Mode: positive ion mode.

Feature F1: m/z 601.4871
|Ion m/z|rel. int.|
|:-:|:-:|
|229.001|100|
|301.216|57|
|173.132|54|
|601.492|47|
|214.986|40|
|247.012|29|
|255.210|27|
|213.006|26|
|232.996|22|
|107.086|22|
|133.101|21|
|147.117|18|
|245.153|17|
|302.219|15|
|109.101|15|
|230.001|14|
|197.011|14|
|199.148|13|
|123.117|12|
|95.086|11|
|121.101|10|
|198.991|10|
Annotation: Fragments with one fitting formula: 173.132 C13H17+, 147.117 C11H15+, 123.117 C9H15+, 109.101 C8H13+, 107.086 C8H11+, 95.086 C7H11+. Elutes at 351 s.

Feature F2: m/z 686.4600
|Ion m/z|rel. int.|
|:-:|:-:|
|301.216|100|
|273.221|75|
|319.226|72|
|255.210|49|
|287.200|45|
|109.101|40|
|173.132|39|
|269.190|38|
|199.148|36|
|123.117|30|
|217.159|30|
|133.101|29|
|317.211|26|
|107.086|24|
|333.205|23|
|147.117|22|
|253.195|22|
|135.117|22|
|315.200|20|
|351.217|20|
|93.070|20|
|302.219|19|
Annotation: Formula candidates: C40H64NO8+ 0.20. Fragments with one fitting formula: 173.132 C13H17+, 147.117 C11H15+, 135.117 C10H15+, 123.117 C9H15+, 109.101 C8H13+, 107.086 C8H11+, 93.070 C7H9+. Elutes at 340 s.

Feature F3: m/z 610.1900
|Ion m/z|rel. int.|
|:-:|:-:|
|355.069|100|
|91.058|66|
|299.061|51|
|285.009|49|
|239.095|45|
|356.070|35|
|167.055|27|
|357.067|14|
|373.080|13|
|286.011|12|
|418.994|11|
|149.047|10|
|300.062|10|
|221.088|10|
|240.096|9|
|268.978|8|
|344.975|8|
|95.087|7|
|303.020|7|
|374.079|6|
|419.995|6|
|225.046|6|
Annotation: Reads as siloxane background ion. Elutes at 352 s.

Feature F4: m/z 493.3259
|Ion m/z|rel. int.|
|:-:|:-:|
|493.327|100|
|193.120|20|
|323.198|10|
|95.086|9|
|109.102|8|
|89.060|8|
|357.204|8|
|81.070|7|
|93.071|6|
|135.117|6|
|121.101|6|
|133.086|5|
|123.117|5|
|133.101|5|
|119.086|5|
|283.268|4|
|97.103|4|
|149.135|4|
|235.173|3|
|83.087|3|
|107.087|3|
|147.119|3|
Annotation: Fragments with one fitting formula: 135.117 C10H15+, 123.117 C9H15+, 119.086 C9H11+, 109.102 C8H13+, 95.086 C7H11+, 89.060 C4H9O2+, 81.070 C6H9+. Possible markers: 89.060 (polyethylene glycol unit). Elutes at 353 s.

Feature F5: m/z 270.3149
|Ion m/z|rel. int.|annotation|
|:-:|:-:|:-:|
|270.315|100|C18H40N+ precursor|
|186.221|8|C12H28N+ (loss of C6H12)|
|158.154|5||
|187.225|1||
|102.128|1|C6H16N+ (loss of C12H24)|
|159.157|1||
|85.102|1|C6H13+ (loss of C12H27N)|
Annotation: Composition C18H40N+; not identified further. Likely class: Organonitrogen compounds. This scan alone may not settle the call. Elutes at 340 s.

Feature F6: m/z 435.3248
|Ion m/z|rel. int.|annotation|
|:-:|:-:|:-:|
|98.985|100||
|173.132|68|C13H17+|
|93.070|59|C7H9+|
|435.328|57|C30H43O2+ precursor|
|255.210|44|C19H27+ (loss of C11H16O2)|
|135.117|43|C10H15+|
|133.101|37||
|107.086|36|C8H11+|
|109.101|26|C8H13+|
|159.117|26|C12H15+|
|81.070|26|C6H9+|
|95.086|25|C7H11+|
|121.103|22||
|123.117|21|C9H15+|
|147.117|20|C11H15+|
|401.341|18||
|185.133|16|C14H17+|
|419.333|14||
|199.148|13|C15H19+|
|105.070|13|C8H9+|
|119.086|12|C9H11+|
|253.196|12|C19H25+ (loss of C11H18O2)|
Annotation: Composition C30H43O2+; not identified further. Likely class: Prenol lipids. Elutes at 354 s.

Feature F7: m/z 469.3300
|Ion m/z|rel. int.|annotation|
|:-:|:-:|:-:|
|93.070|100|C7H9+|
|135.117|79|C10H15+|
|109.101|61|C8H13+|
|107.087|56||
|133.101|55||
|95.086|55|C7H11+|
|81.070|54|C6H9+|
|121.101|45||
|271.205|43|C19H27O+ (loss of C11H18O3)|
|253.195|41|C19H25+|
|123.117|35|C9H15+|
|173.132|34|C13H17+|
|83.086|33|C6H11+|
|89.060|32||
|147.117|29|C11H15+|
|255.214|27||
|119.087|26||
|201.164|24|C15H21+|
|299.205|24||
|149.132|23|C11H17+|
|317.210|23|C20H29O3+ (loss of C10H16O)|
|149.098|22||
Annotation: Ion C30H45O4+, likely [M+H]+ of C30H44O4; structure open. Elutes at 350 s.

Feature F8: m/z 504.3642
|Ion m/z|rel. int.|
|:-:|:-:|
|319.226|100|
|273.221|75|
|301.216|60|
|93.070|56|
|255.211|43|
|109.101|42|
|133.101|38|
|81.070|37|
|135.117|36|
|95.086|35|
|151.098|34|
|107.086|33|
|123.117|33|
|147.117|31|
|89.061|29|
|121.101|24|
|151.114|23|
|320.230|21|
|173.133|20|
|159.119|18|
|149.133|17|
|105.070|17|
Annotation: Fragments with one fitting formula: 173.133 C13H17+, 149.133 C11H17+, 147.117 C11H15+, 135.117 C10H15+, 123.117 C9H15+, 109.101 C8H13+, 107.086 C8H11+, 105.070 C8H9+, 95.086 C7H11+, 93.070 C7H9+, 81.070 C6H9+. Elutes at 350 s.

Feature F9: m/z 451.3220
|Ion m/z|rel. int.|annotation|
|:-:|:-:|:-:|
|451.320|100|C30H43O3+ precursor|
|135.119|53||
|133.103|48||
|109.101|41|C8H13+|
|95.086|35|C7H11+|
|283.263|35|C18H35O2+ (loss of C12H8O)|
|93.070|35|C7H9+|
|243.211|34|C18H27+|
|107.086|34|C8H11+|
|253.195|32|C19H25+ (loss of C11H18O3)|
|173.132|30|C13H17+|
|81.070|27|C6H9+|
|121.101|24||
|437.337|24||
|289.217|23|C19H29O2+ (loss of C11H14O)|
|159.117|23|C12H15+|
|147.117|22|C11H15+|
|271.205|21|C19H27O+ (loss of C11H16O2)|
|433.309|20|C30H41O2+ (loss of H2O)|
|89.060|20||
|255.211|20|C19H27+ (loss of C11H16O3)|
|299.200|20|C20H27O2+ (loss of C10H16O)|
Annotation: Composition C30H43O3+; not identified further. Elutes at 348 s.

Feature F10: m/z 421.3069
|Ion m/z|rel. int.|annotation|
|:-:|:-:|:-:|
|171.138|100|C10H19O2+|
|382.404|61||
|187.112|45|C13H15O+|
|421.308|20|C27H42NaO2+ precursor|
|172.141|20||
|109.101|10|C8H13+|
|269.189|10|C19H25O+ (loss of C8H17NaO)|
|133.101|10||
|153.129|10||
|89.060|9||
|93.070|9|C7H9+|
|95.086|8|C7H11+|
|135.117|8|C10H15+|
|81.070|8|C6H9+|
|121.101|7||
|161.135|6||
|188.118|6||
|107.086|6|C8H11+|
|195.123|5||
|123.117|5|C9H15+|
|271.206|4|C19H27O+ (loss of C8H15NaO)|
|133.086|4||
Annotation: Best ion formula, uncertain: C27H42NaO2+. Another ion of the same compound would help confirm this. Elutes at 345 s.

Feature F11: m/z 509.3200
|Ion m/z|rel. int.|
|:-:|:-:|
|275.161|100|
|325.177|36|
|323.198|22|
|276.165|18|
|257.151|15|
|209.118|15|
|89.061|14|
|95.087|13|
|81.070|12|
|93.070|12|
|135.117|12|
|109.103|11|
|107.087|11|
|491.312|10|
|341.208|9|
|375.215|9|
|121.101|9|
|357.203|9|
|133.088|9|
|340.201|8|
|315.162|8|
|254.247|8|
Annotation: Fragments with one fitting formula: 135.117 C10H15+, 93.070 C7H9+, 81.070 C6H9+. Elutes at 347 s.

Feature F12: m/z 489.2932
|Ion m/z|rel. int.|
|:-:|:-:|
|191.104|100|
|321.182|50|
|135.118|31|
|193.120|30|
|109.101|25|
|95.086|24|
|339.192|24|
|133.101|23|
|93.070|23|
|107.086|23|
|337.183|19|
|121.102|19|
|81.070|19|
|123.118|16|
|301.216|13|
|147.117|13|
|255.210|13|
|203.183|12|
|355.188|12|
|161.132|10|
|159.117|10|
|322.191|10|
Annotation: Fragments with one fitting formula: 161.132 C12H17+, 159.117 C12H15+, 147.117 C11H15+, 109.101 C8H13+, 107.086 C8H11+, 95.086 C7H11+, 93.070 C7H9+, 81.070 C6H9+. Elutes at 347 s.

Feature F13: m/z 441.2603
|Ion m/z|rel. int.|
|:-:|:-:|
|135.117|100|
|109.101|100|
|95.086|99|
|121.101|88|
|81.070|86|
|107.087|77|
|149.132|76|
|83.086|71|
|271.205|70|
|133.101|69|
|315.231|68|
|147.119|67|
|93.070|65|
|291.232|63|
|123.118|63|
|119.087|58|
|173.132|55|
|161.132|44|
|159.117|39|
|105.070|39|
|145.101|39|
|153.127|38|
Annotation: Fragments with one fitting formula: 173.132 C13H17+, 161.132 C12H17+, 159.117 C12H15+, 149.132 C11H17+, 145.101 C11H13+, 135.117 C10H15+, 109.101 C8H13+, 105.070 C8H9+, 95.086 C7H11+, 93.070 C7H9+, 83.086 C6H11+, 81.070 C6H9+. Elutes at 341 s.

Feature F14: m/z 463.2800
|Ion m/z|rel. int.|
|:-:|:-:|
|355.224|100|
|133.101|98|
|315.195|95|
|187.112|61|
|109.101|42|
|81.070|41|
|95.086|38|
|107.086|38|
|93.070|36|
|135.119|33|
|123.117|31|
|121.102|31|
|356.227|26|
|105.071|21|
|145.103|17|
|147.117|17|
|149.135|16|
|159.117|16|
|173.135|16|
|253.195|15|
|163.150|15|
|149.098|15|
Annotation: Fragments with one fitting formula: 159.117 C12H15+, 147.117 C11H15+, 123.117 C9H15+, 109.101 C8H13+, 107.086 C8H11+, 95.086 C7H11+, 93.070 C7H9+, 81.070 C6H9+. Elutes at 346 s.

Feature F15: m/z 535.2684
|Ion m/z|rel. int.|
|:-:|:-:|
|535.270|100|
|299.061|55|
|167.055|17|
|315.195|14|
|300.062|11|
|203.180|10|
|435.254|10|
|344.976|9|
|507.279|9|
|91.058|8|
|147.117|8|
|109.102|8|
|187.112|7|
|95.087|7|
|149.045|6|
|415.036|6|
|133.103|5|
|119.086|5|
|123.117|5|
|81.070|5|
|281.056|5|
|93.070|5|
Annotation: Fragments with one fitting formula: 147.117 C11H15+, 123.117 C9H15+, 119.086 C9H11+, 109.102 C8H13+, 93.070 C7H9+, 81.070 C6H9+. Elutes at 351 s.

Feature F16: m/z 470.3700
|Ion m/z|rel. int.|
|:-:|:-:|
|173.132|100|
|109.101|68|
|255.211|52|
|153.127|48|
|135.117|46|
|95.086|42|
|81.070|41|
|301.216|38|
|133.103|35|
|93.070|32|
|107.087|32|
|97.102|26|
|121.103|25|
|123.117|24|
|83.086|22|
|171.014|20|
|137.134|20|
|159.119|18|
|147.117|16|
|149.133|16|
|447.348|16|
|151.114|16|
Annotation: Fragments with one fitting formula: 173.132 C13H17+, 149.133 C11H17+, 147.117 C11H15+, 135.117 C10H15+, 123.117 C9H15+, 109.101 C8H13+, 97.102 C7H13+, 95.086 C7H11+, 93.070 C7H9+, 83.086 C6H11+, 81.070 C6H9+. Elutes at 354 s.

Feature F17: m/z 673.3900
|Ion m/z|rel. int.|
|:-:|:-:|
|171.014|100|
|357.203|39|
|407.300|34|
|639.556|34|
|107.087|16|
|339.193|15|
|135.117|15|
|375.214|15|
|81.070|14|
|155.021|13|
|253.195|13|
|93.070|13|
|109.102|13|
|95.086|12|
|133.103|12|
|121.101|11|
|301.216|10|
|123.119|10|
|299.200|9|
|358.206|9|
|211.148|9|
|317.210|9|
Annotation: Fragments with one fitting formula: 135.117 C10H15+, 109.102 C8H13+, 95.086 C7H11+, 93.070 C7H9+, 81.070 C6H9+. Elutes at 352 s.

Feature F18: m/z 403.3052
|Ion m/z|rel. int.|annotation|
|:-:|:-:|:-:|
|171.138|100|C10H19O2+|
|139.112|16|C9H15O+|
|172.141|14||
|305.226|4||
|211.148|3||
|155.085|3||
|197.132|2||
|95.086|2||
|129.018|2||
|109.102|2||
|350.276|2||
Annotation: Ion C22H43O6+, likely [M+H]+ of C22H42O6; structure open. Elutes at 341 s.

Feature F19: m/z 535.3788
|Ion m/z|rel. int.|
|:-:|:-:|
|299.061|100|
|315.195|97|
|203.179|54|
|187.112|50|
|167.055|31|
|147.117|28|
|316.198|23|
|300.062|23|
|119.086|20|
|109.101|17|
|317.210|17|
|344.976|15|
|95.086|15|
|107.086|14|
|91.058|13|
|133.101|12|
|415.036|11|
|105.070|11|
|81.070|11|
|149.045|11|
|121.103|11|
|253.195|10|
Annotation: Fragments with one fitting formula: 147.117 C11H15+, 119.086 C9H11+, 109.101 C8H13+, 107.086 C8H11+, 105.070 C8H9+, 95.086 C7H11+, 81.070 C6H9+. Elutes at 356 s.

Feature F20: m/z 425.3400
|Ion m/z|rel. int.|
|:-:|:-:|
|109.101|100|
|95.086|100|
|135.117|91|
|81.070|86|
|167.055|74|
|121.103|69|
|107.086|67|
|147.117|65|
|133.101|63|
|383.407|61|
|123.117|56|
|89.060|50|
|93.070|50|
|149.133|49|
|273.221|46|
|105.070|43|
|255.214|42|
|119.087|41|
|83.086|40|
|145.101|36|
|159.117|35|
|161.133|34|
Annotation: Fragments with one fitting formula: 161.133 C12H17+, 159.117 C12H15+, 149.133 C11H17+, 147.117 C11H15+, 145.101 C11H13+, 135.117 C10H15+, 123.117 C9H15+, 109.101 C8H13+, 107.086 C8H11+, 105.070 C8H9+, 95.086 C7H11+, 93.070 C7H9+, 89.060 C4H9O2+, 83.086 C6H11+, 81.070 C6H9+. Possible markers: 89.060 (polyethylene glycol unit). Elutes at 349 s.

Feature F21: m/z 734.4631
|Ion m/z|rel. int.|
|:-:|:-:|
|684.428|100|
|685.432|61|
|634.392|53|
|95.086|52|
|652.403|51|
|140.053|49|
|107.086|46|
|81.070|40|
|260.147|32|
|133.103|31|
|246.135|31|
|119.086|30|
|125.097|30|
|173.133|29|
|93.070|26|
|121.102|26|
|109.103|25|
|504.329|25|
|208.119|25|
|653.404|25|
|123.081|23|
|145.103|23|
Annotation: Fragments with one fitting formula: 173.133 C13H17+, 125.097 C8H13O+, 123.081 C8H11O+, 119.086 C9H11+, 107.086 C8H11+, 95.086 C7H11+, 93.070 C7H9+, 81.070 C6H9+. Elutes at 352 s.

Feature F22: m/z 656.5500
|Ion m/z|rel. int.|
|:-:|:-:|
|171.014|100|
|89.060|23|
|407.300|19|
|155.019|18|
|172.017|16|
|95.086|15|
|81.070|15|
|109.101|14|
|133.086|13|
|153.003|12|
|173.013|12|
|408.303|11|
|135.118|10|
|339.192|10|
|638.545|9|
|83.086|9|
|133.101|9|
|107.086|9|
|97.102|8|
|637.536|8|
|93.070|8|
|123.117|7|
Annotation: Fragments with one fitting formula: 123.117 C9H15+, 109.101 C8H13+, 107.086 C8H11+, 97.102 C7H13+, 95.086 C7H11+, 93.070 C7H9+, 89.060 C4H9O2+, 83.086 C6H11+, 81.070 C6H9+. Possible markers: 89.060 (polyethylene glycol unit). Elutes at 355 s.

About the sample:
Organism listed for the study: Homo sapiens
Mass spectrometer: Q Exactive
Preparation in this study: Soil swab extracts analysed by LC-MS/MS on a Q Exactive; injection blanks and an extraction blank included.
Material: soil beneath corpse left hip
Treatment: corpse decomposition
Setting: pine forest
Health: pre rupture
Time: 0 days since placement
Project: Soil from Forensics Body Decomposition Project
Keywords: Corpse, Swab, Decomposition
